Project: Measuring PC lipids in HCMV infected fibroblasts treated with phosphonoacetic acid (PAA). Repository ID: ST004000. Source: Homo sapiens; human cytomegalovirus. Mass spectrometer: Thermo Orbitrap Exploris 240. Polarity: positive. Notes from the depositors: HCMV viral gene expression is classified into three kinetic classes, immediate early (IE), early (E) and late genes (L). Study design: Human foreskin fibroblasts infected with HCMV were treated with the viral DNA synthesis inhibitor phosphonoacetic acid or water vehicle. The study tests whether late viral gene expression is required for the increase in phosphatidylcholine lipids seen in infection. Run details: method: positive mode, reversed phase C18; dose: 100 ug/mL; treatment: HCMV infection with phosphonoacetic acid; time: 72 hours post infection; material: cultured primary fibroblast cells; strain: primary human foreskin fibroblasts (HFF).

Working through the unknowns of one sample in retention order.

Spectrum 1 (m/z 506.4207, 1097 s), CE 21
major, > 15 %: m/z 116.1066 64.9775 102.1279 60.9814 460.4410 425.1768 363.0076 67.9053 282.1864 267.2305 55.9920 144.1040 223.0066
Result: Best ion formula, uncertain: C31H56NO4+. Some main peaks are unassigned, so the spectrum may be mixed. The spectrum may be mixed.

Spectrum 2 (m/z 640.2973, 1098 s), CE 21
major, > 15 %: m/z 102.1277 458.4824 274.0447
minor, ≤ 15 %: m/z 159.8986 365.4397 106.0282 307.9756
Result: No formula scored well. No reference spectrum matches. The spectrum may be mixed.

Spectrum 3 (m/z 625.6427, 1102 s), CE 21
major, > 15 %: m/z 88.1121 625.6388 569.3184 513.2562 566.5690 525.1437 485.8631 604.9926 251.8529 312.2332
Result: Mass differences fit C3H9N to 566.5690. No formula scored well. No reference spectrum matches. The spectrum may be mixed.

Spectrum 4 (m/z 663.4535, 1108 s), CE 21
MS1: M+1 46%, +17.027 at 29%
major, > 15 %: m/z 663.4531 [precursor] 551.3279 [C34H48O4P+] 495.2654 [C30H40O4P+] 607.3903 [C38H56O4P+ loss of C4H8]
minor, ≤ 15 %: m/z 439.2032 [C26H32O4P+] 552.3312 496.2683 608.3938
Result: [M+H]+ of C42H63O4P; probably Tris(2,4-di-tert-butylphenyl)phosphate, CC(C)(C)c1ccc(OP(=O)(Oc2ccc(C(C)(C)C)cc2C(C)(C)C)Oc2ccc(C(C)(C)C)cc2C(C)(C)C)c(C(C)(C)C)c1 or a near isomer. Likely class: Organic phosphoric acids and derivatives. Confidence 0.75.
Ranked candidates for C42H63O4P [M+H]+: Tris(2,4-di-tert-butylphenyl)phosphate, CC(C)(C)c1ccc(OP(=O)(Oc2ccc(C(C)(C)C)cc2C(C)(C)C)Oc2ccc(C(C)(C)C)cc2C(C)(C)C)c(C(C)(C)C)c1 40%; tris(3,5-ditert-butylphenyl) phosphate, CC(C)(C)c1cc(OP(=O)(Oc2cc(C(C)(C)C)cc(C(C)(C)C)c2)Oc2cc(C(C)(C)C)cc(C(C)(C)C)c2)cc(C(C)(C)C)c1 4%; something else 56%

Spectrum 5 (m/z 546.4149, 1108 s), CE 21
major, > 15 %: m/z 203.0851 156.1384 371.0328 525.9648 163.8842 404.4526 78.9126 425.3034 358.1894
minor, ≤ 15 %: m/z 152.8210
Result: Formula candidates: C33H56NO5+, score 0.17. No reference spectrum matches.

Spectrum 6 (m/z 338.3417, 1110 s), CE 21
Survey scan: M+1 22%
major, > 15 %: m/z 338.3416 [precursor]
minor, ≤ 15 %: m/z 256.2634 [C16H34NO+ loss of C6H10] 321.3146 [C22H41O+ loss of NH3] 303.3042 [C22H39+ loss of H2O + NH3] 97.1012 [C7H13+]
Result: Likely formula C22H43NO ([M+H]+, ion C22H44NO+). Confidence 0.75.
Ranked candidates for C22H43NO [M+H]+: N-cyclohexylhexadecanamide, CCCCCCCCCCCCCCCC(=O)NC1CCCCC1 11%; something else 89%

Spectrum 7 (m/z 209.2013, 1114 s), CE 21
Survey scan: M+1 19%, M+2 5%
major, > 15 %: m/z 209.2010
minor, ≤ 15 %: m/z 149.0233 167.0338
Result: Composition C13H25N2+; not identified further. A better scan would help confirm this.

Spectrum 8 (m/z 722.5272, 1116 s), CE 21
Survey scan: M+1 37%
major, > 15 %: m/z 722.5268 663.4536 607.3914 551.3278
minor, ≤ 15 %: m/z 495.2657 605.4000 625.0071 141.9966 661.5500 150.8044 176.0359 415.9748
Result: Mass differences fit C3H9N to 663.4536. Formula candidates: C45H73NO4P+, score 0.37. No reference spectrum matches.

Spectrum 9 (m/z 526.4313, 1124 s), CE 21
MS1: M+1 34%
major, > 15 %: m/z 526.4321 [precursor] 133.0862 327.2019 [C14H31O8+] 89.0599 209.1173 [C12H17O3+] 102.1276 157.1126 56.9637 294.8448 231.2536
Result: Best ion formula, uncertain: C27H60NO8+. The call may need more than this one scan. Confidence 0.79.

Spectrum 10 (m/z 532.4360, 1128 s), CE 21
major, > 15 %: m/z 142.1222 [C8H16NO+] 525.0573 58.0655 [C3H8N+] 285.8035 297.2142 111.0645 203.1432 [C14H19O+] 65.9112
Result: Best ion formula, uncertain: C33H58NO4+. Confidence 0.51. The spectrum may be mixed.

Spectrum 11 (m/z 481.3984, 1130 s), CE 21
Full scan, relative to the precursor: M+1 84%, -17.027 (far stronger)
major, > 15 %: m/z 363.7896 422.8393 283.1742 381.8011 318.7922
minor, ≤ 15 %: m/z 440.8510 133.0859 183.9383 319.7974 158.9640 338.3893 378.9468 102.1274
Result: No formula scored well. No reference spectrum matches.

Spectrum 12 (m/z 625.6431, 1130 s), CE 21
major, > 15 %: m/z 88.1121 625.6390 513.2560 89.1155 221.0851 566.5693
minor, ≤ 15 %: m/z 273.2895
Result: Mass differences fit C3H9N to 566.5693. No formula scored well. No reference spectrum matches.

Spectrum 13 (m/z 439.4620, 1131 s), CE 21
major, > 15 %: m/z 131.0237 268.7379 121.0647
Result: Best ion formula, uncertain: C28H59N2O+.

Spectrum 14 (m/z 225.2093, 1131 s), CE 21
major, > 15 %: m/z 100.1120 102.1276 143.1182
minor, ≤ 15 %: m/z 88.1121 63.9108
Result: No formula scored well. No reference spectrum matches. The spectrum may be mixed.

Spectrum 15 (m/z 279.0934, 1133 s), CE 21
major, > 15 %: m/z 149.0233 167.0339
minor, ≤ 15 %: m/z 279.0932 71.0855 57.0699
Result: Best ion formula, uncertain: C18H16OP+. The call may need more than this one scan. Some main peaks are unassigned, so the spectrum may be mixed. The spectrum may be mixed.

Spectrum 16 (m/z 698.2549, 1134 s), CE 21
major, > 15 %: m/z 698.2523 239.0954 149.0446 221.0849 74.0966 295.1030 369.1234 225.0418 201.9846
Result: Likely siloxane background ion. Confidence 0.95.

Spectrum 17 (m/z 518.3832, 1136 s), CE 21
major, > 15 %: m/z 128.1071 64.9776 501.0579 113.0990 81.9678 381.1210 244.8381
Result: Best ion formula, uncertain: C31H52NO5+. A better scan would help confirm this. Some main peaks are unassigned, so the spectrum may be mixed.

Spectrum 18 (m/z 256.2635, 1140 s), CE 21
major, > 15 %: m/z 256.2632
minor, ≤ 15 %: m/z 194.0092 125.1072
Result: Composition C16H34NO+; not identified further. May be an in-source fragment. The spectrum may be mixed.

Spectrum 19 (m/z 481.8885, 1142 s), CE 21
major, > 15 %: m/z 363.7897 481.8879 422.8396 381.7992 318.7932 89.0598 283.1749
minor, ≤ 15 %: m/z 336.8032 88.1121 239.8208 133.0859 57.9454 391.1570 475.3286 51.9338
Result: Likely inorganic or metal-containing ion. Confidence 0.80. The spectrum may be mixed.

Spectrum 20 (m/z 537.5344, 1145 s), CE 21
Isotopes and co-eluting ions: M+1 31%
major, > 15 %: m/z 537.5352 [precursor] 282.2792 [C18H36NO+] 299.3059 [C18H39N2O+] 281.2952 [C18H37N2+]
minor, ≤ 15 %: m/z 64.9773 128.9837 167.1014 179.8359 133.0393 92.8629 505.5957 148.1363 69.9229 74.9194 92.8714
Result: [M+H]+ of C34H68N2O2; probably N-[2-(hexadecanoylamino)ethyl]hexadecanamide, CCCCCCCCCCCCCCCC(=O)NCCNC(=O)CCCCCCCCCCCCCCC or a near isomer. Likely class: Fatty Acyls. Confidence 0.71.
Ranked candidates for C34H68N2O2 [M+H]+: N-[2-(hexadecanoylamino)ethyl]hexadecanamide, CCCCCCCCCCCCCCCC(=O)NCCNC(=O)CCCCCCCCCCCCCCC 71%; 2-hexyl-N-[2-(2-hexyldecanoylamino)ethyl]decanamide, CCCCCCCCC(CCCCCC)C(=O)NCCNC(=O)C(CCCCCC)CCCCCCCC 4%; something else 25%

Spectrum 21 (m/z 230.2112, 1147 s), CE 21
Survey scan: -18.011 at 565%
major, > 15 %: m/z 198.1853 [C12H24NO+ loss of CH4O] 212.2010 [C13H26NO+ loss of H2O] 170.1543 [C10H20NO+ loss of C3H8O]
Result: Likely formula C13H27NO2 ([M+H]+, ion C13H28NO2+). Confidence 0.79.

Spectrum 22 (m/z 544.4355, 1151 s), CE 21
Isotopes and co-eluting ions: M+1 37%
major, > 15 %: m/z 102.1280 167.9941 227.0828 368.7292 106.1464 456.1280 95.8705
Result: Best ion formula, uncertain: C34H58NO4+.

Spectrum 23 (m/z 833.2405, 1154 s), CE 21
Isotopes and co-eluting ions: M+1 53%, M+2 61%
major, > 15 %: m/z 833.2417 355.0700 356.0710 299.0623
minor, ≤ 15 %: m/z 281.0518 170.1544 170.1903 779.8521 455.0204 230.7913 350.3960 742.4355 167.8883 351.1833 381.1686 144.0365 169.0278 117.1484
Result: No formula scored well. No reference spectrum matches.

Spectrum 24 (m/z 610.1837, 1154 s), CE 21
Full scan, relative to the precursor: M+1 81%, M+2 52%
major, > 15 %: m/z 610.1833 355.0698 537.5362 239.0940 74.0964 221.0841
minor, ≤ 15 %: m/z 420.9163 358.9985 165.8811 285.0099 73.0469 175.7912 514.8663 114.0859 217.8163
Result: Likely siloxane background ion. A better scan would help confirm this. Confidence 0.93.

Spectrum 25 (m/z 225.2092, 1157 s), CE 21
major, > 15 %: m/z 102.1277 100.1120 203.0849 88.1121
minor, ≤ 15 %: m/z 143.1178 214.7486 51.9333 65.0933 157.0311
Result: No formula scored well. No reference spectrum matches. The spectrum may be mixed.
